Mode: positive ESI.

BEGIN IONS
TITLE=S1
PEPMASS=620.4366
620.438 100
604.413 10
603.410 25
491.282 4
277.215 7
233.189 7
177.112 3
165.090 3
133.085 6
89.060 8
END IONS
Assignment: Tentatively Igepal CA, CC(C)(C)CC(C)(C)c1ccc(OCCOCCOCCOCCOCCOCCOCCOCCOCCO)cc1 (C32H58O10, [M+NH4]+). It comes off at 714 s.
Annotated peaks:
- 89.060 C4H9O2+
- 133.085 C6H13O3+
- 165.090 C10H13O2+
- 177.112 C8H17O4+
- 233.189 C16H25O+
- 277.215 C18H29O2+
- 491.282 C24H43O10+
- 603.410 C32H59O10+ (NH3 lost)
- 620.438 C32H62NO10+ (precursor)
Structure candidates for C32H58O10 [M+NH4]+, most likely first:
- Igepal CA, CC(C)(C)CC(C)(C)c1ccc(OCCOCCOCCOCCOCCOCCOCCOCCOCCO)cc1: 59%
- CCCCCCCCc1ccc(OCCOCCOCCOCCOCCOCCOCCOCCOCCO)cc1: 13%
- not listed: 28%

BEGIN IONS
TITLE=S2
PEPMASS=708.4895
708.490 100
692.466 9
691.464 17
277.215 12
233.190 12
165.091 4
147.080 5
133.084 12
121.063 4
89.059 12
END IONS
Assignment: Tentatively Octoxynol-11, CC(C)(C)CC(C)(C)c1ccc(OCCOCCOCCOCCOCCOCCOCCOCCOCCOCCOCCO)cc1 (C36H66O12, [M+NH4]+). It comes off at 719 s.
Annotated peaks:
- 89.059 C4H9O2+
- 121.063 C8H9O+
- 133.084 C6H13O3+
- 147.080 C10H11O+
- 165.091 C10H13O2+
- 233.190 C16H25O+
- 277.215 C18H29O2+
- 691.464 C36H67O12+ (NH3 lost)
Structure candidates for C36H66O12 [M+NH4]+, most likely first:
- Octoxynol-11, CC(C)(C)CC(C)(C)c1ccc(OCCOCCOCCOCCOCCOCCOCCOCCOCCOCCOCCO)cc1: 51%
- CCCCCCCCc1ccc(OCCOCCOCCOCCOCCOCCOCCOCCOCCOCCOCCO)cc1: 11%
- not listed: 38%

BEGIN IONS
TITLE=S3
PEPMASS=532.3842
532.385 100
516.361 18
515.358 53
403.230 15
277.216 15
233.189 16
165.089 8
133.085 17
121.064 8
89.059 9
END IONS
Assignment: [M+NH4]+ of C28H50O8, probably CC(C)(C)CC(C)(C)c1ccc(OCCOCCOCCOCCOCCOCCOCCO)cc1. Likely class: Benzene and substituted derivatives. It comes off at 720 s.
Annotated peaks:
- 121.064 C8H9O+
- 165.089 C10H13O2+
- 233.189 C16H25O+
- 277.216 C18H29O2+
- 403.230 C20H35O8+
- 515.358 C28H51O8+ (NH3 lost)
- 532.385 C28H54NO8+ (precursor)
Structure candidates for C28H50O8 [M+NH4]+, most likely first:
- CC(C)(C)CC(C)(C)c1ccc(OCCOCCOCCOCCOCCOCCOCCO)cc1: 76%
- CCCCCC(C)(C)c1ccc(OCCOCCOCCOCCOCCOCCOCCO)cc1: 4%
- not listed: 20%

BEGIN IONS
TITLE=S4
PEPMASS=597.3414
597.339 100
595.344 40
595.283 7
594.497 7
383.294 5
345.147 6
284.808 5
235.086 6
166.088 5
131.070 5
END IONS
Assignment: Ion formula C30H54KO9+; adduct and structure open. Another ion of the same compound would help confirm this. It comes off at 713 s.

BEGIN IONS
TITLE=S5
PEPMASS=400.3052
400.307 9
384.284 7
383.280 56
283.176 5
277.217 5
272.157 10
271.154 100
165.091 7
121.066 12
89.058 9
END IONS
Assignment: Tentatively Triton X-45(n=4), CC(C)(C)CC(C)(C)c1ccc(OCCOCCOCCOCCO)cc1 (C22H38O5, [M+NH4]+). It comes off at 714 s.
Annotated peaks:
- 165.091 C10H13O2+
- 271.154 C14H23O5+
- 383.280 C22H39O5+ (NH3 lost)
- 400.307 C22H42NO5+ (precursor)
Structure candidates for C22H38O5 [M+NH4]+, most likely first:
- Triton X-45(n=4), CC(C)(C)CC(C)(C)c1ccc(OCCOCCOCCOCCO)cc1: 66%
- CCCCCC(C)(C)c1ccc(OCCOCCOCCOCCO)cc1: 3%
- not listed: 31%

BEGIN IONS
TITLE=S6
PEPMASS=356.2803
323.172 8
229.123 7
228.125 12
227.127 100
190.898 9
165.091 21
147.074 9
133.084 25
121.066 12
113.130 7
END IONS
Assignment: Tentatively CC(C)(C)CC(C)(C)c1ccc(OCCOCCOCCO)cc1 (C20H34O4, [M+NH4]+). A better scan would help confirm this. It comes off at 719 s.
Annotated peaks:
- 165.091 C10H13O2+
- 227.127 C12H19O4+
Structure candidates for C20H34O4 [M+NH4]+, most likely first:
- CC(C)(C)CC(C)(C)c1ccc(OCCOCCOCCO)cc1: 58%
- CCCCCC(C)(C)c1ccc(OCCOCCOCCO)cc1: 3%
- not listed: 39%

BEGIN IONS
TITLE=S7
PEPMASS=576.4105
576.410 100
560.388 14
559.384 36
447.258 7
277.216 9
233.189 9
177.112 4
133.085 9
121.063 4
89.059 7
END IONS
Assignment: [M+NH4]+ of C30H54O9, probably Anapoe-X-114, CC(C)(C)CC(C)(C)c1ccc(OCCOCCOCCOCCOCCOCCOCCOCCO)cc1. Likely class: Benzene and substituted derivatives. It comes off at 720 s.
Annotated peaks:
- 89.059 C4H9O2+
- 121.063 C8H9O+
- 133.085 C6H13O3+
- 177.112 C8H17O4+
- 233.189 C16H25O+
- 277.216 C18H29O2+
- 447.258 C22H39O9+
- 559.384 C30H55O9+ (NH3 lost)
- 576.410 C30H58NO9+ (precursor)
Structure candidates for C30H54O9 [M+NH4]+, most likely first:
- Anapoe-X-114, CC(C)(C)CC(C)(C)c1ccc(OCCOCCOCCOCCOCCOCCOCCOCCO)cc1: 75%
- CCCCCCCCc1ccc(OCCOCCOCCOCCOCCOCCOCCOCCO)cc1: 4%
- not listed: 21%

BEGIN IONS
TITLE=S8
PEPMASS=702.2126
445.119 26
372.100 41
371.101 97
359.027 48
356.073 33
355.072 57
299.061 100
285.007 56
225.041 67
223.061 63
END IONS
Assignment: Reads as siloxane background ion. It comes off at 720 s.

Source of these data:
Organism or sample type: Citrus sinensis
Mass spectrometer: maXis 4G
Sample: material: leaf; extract: ethanol (100%)
Dataset: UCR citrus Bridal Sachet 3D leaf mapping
